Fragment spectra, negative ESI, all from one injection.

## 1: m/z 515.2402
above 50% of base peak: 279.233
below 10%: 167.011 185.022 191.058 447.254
C23H41NaO9P-; most likely C22H41O7P as [M-H+HCOONa]-. No structure assigned. Another ion of the same compound would help confirm this. (p = 0.75). It comes off at 8.1 min. Energy setting: 30.
Peak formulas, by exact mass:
  447.254 C22H40O7P-
  279.233 C18H31O2-

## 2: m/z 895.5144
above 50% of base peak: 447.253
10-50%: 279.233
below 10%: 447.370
Ion formula probably C44H81O14P2-. (p = 0.60). It comes off at 8.1 min. Energy setting: 30.
Peak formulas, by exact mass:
  279.233 C18H31O2-

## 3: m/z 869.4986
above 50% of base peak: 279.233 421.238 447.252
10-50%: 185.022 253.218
Ion formula probably C43H79ClO13P-. Another ion of the same compound would help confirm this. (p = 0.52). It comes off at 8.1 min. Energy setting: 30.
Peak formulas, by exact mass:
  279.233 C18H31O2-
  253.218 C16H29O2-

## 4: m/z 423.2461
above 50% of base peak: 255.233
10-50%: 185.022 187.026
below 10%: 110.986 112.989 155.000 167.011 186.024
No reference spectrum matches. Formula candidates: C17H35N4O8- (score 0.15, explains 80%). It comes off at 8.2 min. Energy setting: 30.

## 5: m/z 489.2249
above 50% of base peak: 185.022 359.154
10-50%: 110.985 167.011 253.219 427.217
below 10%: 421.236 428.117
C21H39NaO9P-; most likely C20H39O7P as [M-H+HCOONa]-. No structure assigned. Another ion of the same compound would help confirm this. (p = 0.76). It comes off at 8.2 min. Energy setting: 30.
Peak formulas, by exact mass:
  421.236 C20H38O7P-

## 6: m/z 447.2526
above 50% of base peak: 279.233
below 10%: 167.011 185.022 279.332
[M-H]- of C22H41O7P; a weak lead is CCCCCC=CCC=CCCCCCCCC(=O)OCC(O)COP(=O)(O)OC or something close to it. Class: Glycerophospholipids. (p = 0.56). It comes off at 8.2 min. Energy setting: 30.
Peak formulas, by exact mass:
  279.233 C18H31O2-
  167.011 C4H8O5P-
Chance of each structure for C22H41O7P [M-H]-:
  0.56 CCCCCC=CCC=CCCCCCCCC(=O)OCC(O)COP(=O)(O)OC
  0.06 CCCCCC=CCC=CCCCCCCCC(=O)OC(CO)COP(=O)(O)OC (in silico)
  0.38 other

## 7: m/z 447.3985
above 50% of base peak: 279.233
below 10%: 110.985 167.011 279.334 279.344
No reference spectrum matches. Formula candidates: C28H51N2O2- (score 0.14, explains 56%). The spectrum may be mixed. It comes off at 8.2 min. Energy setting: 30.

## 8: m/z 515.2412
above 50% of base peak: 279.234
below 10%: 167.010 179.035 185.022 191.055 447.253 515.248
Ion formula probably C23H41NaO9P-. Another ion of the same compound would help confirm this. (p = 0.58). It comes off at 8.2 min. Energy setting: 30.
Peak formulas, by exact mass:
  447.253 C22H40O7P-
  279.234 C18H31O2-
  191.055 C7H11O6-

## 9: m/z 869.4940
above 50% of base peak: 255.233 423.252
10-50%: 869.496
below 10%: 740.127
Ion formula probably C43H79ClO13P-. Another ion of the same compound would help confirm this. (p = 0.51). It comes off at 8.3 min. Energy setting: 30.
Peak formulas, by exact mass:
  869.496 C43H79ClO13P- (precursor)
  255.233 C16H31O2-

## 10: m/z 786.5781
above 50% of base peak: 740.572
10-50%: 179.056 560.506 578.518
Composition C43H80NO11-; not identified further. It comes off at 8.4 min. Energy setting: 30.

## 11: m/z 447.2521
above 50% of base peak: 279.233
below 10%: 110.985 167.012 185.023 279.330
[M-H]- of C22H41O7P; a weak lead is CCCCCC=CCC=CCCCCCCCC(=O)OCC(O)COP(=O)(O)OC or something close to it. Class: Glycerophospholipids. (p = 0.56). It comes off at 8.4 min. Energy setting: 30.
Peak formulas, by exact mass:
  279.233 C18H31O2-
  167.012 C4H8O5P-
Chance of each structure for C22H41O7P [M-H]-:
  0.56 CCCCCC=CCC=CCCCCCCCC(=O)OCC(O)COP(=O)(O)OC
  0.06 CCCCCC=CCC=CCCCCCCCC(=O)OC(CO)COP(=O)(O)OC (in silico)
  0.38 other

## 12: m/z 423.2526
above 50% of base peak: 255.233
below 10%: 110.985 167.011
[M-H]- of C20H41O7P; a weak lead is CCCCCCCCCCCCCCCC(=O)OCC(O)COP(=O)(O)OC or something close to it. Class: Glycerophospholipids. (p = 0.55). It comes off at 8.6 min. Energy setting: 30.
Peak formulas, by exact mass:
  255.233 C16H31O2-
Chance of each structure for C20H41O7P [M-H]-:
  0.55 CCCCCCCCCCCCCCCC(=O)OCC(O)COP(=O)(O)OC
  0.04 CCCCCCCCCCCCCCCC(=O)OC(CO)COP(=O)(O)OC (in silico)
  0.04 (2-methoxy-3-phosphonooxypropyl) hexadecanoate, CCCCCCCCCCCCCCCC(=O)OCC(COP(=O)(O)O)OC
  0.37 other

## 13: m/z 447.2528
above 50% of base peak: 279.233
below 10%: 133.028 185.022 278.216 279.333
[M-H]- of C22H41O7P; a weak lead is CCCCCC=CCC=CCCCCCCCC(=O)OCC(O)COP(=O)(O)OC or something close to it. Class: Glycerophospholipids. (p = 0.56). It comes off at 8.6 min. Energy setting: 30.
Peak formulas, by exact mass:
  279.233 C18H31O2-
Chance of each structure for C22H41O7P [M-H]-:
  0.56 CCCCCC=CCC=CCCCCCCCC(=O)OCC(O)COP(=O)(O)OC
  0.06 CCCCCC=CCC=CCCCCCCCC(=O)OC(CO)COP(=O)(O)OC (in silico)
  0.38 other

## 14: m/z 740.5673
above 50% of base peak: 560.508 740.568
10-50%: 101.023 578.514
Ion formula probably C42H78NO9-. A better scan would help confirm this. It comes off at 8.6 min. Energy setting: 30.

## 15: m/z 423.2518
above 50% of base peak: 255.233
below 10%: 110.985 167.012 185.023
[M-H]- of C20H41O7P; a weak lead is CCCCCCCCCCCCCCCC(=O)OCC(O)COP(=O)(O)OC or something close to it. Class: Glycerophospholipids. (p = 0.55). It comes off at 8.7 min. Energy setting: 30.
Peak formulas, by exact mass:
  255.233 C16H31O2-
  167.012 C4H8O5P-
Chance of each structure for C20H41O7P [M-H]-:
  0.55 CCCCCCCCCCCCCCCC(=O)OCC(O)COP(=O)(O)OC
  0.04 CCCCCCCCCCCCCCCC(=O)OC(CO)COP(=O)(O)OC (in silico)
  0.04 (2-methoxy-3-phosphonooxypropyl) hexadecanoate, CCCCCCCCCCCCCCCC(=O)OCC(COP(=O)(O)O)OC
  0.37 other

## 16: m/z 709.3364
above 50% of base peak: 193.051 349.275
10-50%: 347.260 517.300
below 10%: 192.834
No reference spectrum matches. Formula candidates: C36H54O12P- (score 0.45, explains 92%). It comes off at 8.9 min. Energy setting: 30.

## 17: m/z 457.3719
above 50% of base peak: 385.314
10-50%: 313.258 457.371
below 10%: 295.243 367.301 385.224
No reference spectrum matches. Formula candidates: C27H53O3S- (score 0.19, explains 77%). It comes off at 9.0 min. Energy setting: 30.

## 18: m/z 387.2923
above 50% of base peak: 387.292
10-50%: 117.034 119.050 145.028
[M-H]- of C25H40O3; a weak lead is Hexadecyl 3-(4-hydroxyphenyl)prop-2-enoate, CCCCCCCCCCCCCCCCOC(=O)C=Cc1ccc(O)cc1 or something close to it. Class: Cinnamic acids and derivatives. (p = 0.57). It comes off at 9.2 min. Energy setting: 30.
Peak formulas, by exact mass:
  387.292 C25H39O3- (precursor)
  119.050 C8H7O-
  117.034 C8H5O-
Chance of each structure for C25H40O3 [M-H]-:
  0.57 Hexadecyl 3-(4-hydroxyphenyl)prop-2-enoate, CCCCCCCCCCCCCCCCOC(=O)C=Cc1ccc(O)cc1
  0.43 other

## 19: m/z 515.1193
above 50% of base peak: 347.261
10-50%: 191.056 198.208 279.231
Composition C25H23O12-; not identified further. Much of the strong signal is not assigned to this ion. It comes off at 9.4 min. Energy setting: 30.

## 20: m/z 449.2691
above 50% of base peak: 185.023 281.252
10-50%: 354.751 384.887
Ion formula probably C22H42O7P-. It comes off at 9.4 min. Energy setting: 30.

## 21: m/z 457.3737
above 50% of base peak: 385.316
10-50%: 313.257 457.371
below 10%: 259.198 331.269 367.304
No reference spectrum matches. Formula candidates: C27H53O3S- (score 0.15, explains 91%). It comes off at 9.5 min. Energy setting: 30.

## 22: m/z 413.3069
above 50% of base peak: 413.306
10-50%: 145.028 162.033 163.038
[M-H]- of C27H42O3; a weak lead is [(Z)-octadec-9-enyl] (E)-3-(4-hydroxyphenyl)prop-2-enoate, CCCCCCCCC=CCCCCCCCCOC(=O)C=Cc1ccc(O)cc1 or something close to it. Class: Cinnamic acids and derivatives. (p = 0.51). It comes off at 9.5 min. Energy setting: 30.
Peak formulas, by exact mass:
  413.306 C27H41O3- (precursor)
  162.033 C9H6O3-•
  145.028 C9H5O2-
Chance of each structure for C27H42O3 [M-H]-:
  0.40 [(Z)-octadec-9-enyl] (E)-3-(4-hydroxyphenyl)prop-2-enoate, CCCCCCCCC=CCCCCCCCCOC(=O)C=Cc1ccc(O)cc1
  0.60 other

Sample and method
Source: Ipomoea batatas
Acquired on: Shimadzu LCMS-9030
Run details: extract: 80% methanol; method: reversed-phase C18, negative mode, Shimadzu LCMS-9030 qTOF; strain: Jane; material: leaves; number: 3; chromatography: Reversed phase; Shim pack Velox C18 (100 x 2.1 mm, 2.7 um)
Data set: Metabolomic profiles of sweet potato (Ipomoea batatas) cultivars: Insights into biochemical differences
